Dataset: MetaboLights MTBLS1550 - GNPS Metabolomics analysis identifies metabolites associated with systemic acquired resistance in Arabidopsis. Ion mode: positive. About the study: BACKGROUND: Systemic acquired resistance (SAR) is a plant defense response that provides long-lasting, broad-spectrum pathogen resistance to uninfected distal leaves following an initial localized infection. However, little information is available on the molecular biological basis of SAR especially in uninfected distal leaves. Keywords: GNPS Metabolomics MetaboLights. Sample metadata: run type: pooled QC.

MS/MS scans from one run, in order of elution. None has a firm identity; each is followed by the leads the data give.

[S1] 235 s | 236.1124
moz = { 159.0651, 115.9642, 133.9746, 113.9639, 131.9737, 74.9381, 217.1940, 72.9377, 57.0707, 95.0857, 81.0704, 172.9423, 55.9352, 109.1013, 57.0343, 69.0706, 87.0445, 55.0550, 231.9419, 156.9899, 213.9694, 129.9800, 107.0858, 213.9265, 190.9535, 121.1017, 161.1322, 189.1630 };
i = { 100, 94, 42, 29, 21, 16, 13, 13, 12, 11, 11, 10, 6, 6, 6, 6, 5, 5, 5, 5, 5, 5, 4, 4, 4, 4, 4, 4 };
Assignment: [M+NH4]+ of C9H14O6; probably triacetin, CC(=O)OCC(COC(C)=O)OC(C)=O or a near isomer.

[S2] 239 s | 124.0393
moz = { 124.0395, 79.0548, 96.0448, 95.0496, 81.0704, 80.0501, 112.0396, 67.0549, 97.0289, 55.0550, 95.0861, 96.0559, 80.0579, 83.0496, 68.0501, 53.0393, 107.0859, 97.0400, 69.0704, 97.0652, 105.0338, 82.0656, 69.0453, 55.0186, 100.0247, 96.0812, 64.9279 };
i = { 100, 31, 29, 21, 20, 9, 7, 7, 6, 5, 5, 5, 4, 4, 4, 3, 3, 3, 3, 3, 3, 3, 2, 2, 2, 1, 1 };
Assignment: Best ion formula, uncertain: C6H6NO2+. The call may need more than this one scan.

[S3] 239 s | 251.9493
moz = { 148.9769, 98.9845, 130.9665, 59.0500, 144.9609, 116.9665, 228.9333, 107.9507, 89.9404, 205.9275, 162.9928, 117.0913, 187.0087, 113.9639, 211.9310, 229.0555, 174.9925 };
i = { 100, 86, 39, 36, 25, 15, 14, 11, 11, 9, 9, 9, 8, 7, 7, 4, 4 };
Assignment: Reads as inorganic or metal-containing ion.

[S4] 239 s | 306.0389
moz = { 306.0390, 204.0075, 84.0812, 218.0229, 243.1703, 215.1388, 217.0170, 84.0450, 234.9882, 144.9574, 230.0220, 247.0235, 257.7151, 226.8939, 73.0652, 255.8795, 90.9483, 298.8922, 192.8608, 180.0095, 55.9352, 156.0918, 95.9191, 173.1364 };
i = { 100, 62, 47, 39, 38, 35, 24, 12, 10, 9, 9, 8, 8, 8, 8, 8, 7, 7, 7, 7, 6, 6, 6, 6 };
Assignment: Probably not a sample metabolite as such: iron adduct ion, FeC10H18O7+. A better scan would help confirm this.

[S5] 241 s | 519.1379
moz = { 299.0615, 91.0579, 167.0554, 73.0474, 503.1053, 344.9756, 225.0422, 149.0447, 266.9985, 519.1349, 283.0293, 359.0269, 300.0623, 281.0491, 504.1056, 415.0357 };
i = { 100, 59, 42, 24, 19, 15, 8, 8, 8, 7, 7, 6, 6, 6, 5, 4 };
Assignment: Reads as siloxane background ion.

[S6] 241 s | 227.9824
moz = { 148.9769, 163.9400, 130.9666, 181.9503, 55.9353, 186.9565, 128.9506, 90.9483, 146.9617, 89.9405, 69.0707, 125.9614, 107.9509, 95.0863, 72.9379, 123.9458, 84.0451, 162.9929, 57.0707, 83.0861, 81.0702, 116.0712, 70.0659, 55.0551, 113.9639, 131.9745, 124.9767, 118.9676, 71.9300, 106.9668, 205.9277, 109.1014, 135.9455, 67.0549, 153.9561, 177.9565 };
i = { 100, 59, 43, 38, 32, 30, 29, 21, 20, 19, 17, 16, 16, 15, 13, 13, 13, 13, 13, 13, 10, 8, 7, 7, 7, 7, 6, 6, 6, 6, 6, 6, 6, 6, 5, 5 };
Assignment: Reads as inorganic or metal-containing ion.

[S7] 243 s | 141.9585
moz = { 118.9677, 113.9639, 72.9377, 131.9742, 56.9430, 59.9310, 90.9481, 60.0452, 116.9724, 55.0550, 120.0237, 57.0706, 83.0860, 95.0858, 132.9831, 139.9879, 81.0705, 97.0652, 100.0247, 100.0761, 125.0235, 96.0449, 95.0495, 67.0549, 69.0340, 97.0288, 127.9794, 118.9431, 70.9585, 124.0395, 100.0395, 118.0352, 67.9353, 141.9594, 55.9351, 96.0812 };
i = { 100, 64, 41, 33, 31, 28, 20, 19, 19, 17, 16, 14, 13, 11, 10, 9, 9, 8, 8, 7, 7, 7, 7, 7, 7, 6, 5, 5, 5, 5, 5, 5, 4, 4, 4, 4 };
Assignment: Reads as inorganic or metal-containing ion.

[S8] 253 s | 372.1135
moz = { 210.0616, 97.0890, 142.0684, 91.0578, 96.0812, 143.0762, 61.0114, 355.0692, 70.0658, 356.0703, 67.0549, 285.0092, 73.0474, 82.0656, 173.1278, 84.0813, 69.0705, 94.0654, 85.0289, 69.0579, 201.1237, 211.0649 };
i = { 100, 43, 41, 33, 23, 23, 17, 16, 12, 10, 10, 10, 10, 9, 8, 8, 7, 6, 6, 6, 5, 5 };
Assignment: Neutral losses: C6H10O5 to 210.0616. Small ions: 96.0812 C6H10N+, 94.0654 C6H8N+, 85.0289 C4H5O2+, 84.0813 C5H10N+, 82.0656 C5H8N+, 70.0658 C4H8N+, 69.0705 C5H9+.

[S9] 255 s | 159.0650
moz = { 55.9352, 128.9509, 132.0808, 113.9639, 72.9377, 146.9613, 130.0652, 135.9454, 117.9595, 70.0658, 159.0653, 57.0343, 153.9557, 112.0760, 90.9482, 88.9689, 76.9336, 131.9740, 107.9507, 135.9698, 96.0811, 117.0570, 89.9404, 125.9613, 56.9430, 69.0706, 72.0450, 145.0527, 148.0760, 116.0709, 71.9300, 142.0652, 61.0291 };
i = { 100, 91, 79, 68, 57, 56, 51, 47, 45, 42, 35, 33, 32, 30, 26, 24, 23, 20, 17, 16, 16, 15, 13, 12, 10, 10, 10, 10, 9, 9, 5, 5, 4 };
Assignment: Small ions: 96.0811 C6H10N+.

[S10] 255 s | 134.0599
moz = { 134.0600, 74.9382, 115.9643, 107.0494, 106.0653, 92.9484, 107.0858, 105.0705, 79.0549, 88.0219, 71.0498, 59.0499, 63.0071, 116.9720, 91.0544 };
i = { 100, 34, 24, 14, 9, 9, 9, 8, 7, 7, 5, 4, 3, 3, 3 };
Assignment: Likely formula C8H7NO ([M+H]+, ion C8H8NO+).

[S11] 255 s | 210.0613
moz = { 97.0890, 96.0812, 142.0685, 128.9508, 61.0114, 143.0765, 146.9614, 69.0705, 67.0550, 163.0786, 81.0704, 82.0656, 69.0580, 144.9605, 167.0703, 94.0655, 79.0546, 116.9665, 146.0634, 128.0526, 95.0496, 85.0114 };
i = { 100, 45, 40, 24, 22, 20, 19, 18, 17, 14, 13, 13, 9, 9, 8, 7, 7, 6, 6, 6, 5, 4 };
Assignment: Formula candidates: C7H16NO2S2+, score 0.47.

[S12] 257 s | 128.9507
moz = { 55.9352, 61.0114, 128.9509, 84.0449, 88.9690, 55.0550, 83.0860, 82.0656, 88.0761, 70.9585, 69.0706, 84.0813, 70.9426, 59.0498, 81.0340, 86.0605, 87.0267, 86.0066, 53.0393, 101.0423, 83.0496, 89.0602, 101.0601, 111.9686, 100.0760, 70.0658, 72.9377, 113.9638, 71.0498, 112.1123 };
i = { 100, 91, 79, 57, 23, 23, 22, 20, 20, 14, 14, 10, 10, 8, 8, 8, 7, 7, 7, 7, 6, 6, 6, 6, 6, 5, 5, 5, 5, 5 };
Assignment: Best ion formula, uncertain: C2H3Cl2O2+. The call may need more than this one scan. Some main peaks are unassigned, so the spectrum may be mixed.

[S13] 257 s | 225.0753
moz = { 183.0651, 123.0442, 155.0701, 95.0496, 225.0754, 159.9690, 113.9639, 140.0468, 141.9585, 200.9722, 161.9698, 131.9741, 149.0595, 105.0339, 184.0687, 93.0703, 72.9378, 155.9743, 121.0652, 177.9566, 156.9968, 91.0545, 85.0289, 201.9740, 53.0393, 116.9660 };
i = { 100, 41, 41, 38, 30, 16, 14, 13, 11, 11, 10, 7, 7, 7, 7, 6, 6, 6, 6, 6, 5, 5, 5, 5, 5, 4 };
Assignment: [M+H]+ of C11H12O5; a weak lead is COc1cc(C=O)cc(OC)c1OC(C)=O or something close to it.
Structure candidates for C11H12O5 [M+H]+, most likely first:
  COc1cc(C=O)cc(OC)c1OC(C)=O 40%
  something else 60%
Peak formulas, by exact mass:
  53.0393 C4H5+
  85.0289 C4H5O2+
  91.0545 C7H7+
  93.0703 C7H9+
  95.0496 C6H7O+
  105.0339 C7H5O+
  121.0652 C8H9O+
  123.0442 C7H7O2+
  140.0468 C7H8O3+•
  149.0595 C9H9O2+ loss of C2H4O3
  155.0701 C8H11O3+ loss of C3H2O2
  183.0651 C9H11O4+ loss of C2H2O
  225.0754 C11H13O5+ (precursor)

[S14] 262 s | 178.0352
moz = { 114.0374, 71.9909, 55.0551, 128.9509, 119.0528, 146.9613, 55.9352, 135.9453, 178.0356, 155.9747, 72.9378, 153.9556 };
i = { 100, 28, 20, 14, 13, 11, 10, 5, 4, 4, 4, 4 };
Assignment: [M+H]+ of C6H11NOS2, probably sulforaphane, C[S+]([O-])CCCCN=C=S.
Structure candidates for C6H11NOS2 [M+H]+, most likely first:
  sulforaphane, C[S+]([O-])CCCCN=C=S 75%
  something else 25%
Peak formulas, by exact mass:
  55.0551 C4H7+
  71.9909 C2H2NS+
  114.0374 C5H8NS+ from *CCCCN=C=S
  119.0528 C5H11OS+ from *CCCC[S+](C)[O-]
  178.0356 C6H12NOS2+ (precursor)

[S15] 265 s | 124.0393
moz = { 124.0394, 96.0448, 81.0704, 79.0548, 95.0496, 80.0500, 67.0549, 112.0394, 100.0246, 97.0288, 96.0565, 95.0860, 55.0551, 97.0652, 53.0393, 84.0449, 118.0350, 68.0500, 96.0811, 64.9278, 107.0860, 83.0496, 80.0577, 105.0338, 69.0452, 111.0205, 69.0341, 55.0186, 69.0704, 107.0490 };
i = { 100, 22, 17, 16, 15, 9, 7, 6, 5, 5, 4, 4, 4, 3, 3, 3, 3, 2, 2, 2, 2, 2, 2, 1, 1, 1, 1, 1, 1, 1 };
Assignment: Best ion formula, uncertain: C6H6NO2+. The call may need more than this one scan.

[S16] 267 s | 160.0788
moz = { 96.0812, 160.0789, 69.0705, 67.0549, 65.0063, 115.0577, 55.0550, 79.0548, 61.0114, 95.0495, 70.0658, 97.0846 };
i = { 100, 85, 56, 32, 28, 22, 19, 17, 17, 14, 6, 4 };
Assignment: [M+H]+ of C7H13NOS; best candidate, uncertain: 6-methylsulfinylhexanenitrile, C[S+]([O-])CCCCCC#N.
Structure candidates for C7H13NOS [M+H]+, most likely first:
  6-methylsulfinylhexanenitrile, C[S+]([O-])CCCCCC#N 58%
  6-(methylthio)hexanenitrile oxide, CSCCCCCC#[N+][O-] 9%
  something else 33%
Peak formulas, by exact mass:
  55.0550 C4H7+
  61.0114 C2H5S+ loss of C5H9NO
  65.0063 CH5OS+ loss of C6H9N
  67.0549 C5H7+ loss of C2H7NOS
  69.0705 C5H9+ loss of C2H5NOS
  70.0658 C4H8N+ loss of C3H6OS
  79.0548 C6H7+ loss of CH7NOS
  95.0495 C6H7O+ loss of CH7NS
  96.0812 C6H10N+ loss of CH4OS
  115.0577 C6H11S+ loss of CH3NO
  160.0789 C7H14NOS+ (precursor)
